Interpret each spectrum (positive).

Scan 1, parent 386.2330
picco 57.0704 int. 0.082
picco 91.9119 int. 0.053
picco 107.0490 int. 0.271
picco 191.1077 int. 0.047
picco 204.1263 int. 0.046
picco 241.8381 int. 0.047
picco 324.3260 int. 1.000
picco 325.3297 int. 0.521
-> Fragments with one fitting formula: 107.0490 C7H7O+, 57.0704 C4H9+. RT = 442 s

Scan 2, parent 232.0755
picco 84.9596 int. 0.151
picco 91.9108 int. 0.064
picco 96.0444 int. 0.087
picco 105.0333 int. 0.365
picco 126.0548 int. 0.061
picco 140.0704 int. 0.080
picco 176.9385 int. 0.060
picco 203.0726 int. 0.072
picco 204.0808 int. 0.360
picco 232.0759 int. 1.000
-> Mass differences fit CO to 204.0808. The ion is C16H10NO+. Another ion of the same compound would help confirm this. RT = 279 s

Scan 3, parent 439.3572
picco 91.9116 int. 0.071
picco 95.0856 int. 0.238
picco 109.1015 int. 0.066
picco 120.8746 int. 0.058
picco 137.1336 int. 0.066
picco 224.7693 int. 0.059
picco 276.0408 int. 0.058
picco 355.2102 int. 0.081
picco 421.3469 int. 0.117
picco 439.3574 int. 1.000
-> Mass differences fit H2O to 421.3469. Assigned ions: 421.3469 C30H45O+, 109.1015 C8H13+, 95.0856 C7H11+. Ion formula probably C30H47O2+. RT = 535 s

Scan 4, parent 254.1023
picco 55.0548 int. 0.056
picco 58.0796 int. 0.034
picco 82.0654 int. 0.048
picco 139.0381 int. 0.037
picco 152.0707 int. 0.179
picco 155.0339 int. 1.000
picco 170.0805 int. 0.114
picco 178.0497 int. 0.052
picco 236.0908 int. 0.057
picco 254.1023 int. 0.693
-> Peaks explained: 155.0339 C7H7O4+, 152.0707 C8H10NO2+. C12H16NO5+; most likely C12H15NO5 as [M+H]+. No structure assigned. RT = 159 s

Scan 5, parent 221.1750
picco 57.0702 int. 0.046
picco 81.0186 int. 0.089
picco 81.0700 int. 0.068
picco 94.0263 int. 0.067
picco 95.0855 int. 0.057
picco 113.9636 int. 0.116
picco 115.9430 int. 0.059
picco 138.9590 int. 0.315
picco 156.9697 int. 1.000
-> Unknown. RT = 493 s

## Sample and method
Organism: Homo sapiens
MS platform: Q Exactive
Extract: 80% methanol
Material: saliva
Time: 19:00 h
Data set: SEED - Saliva Dataset
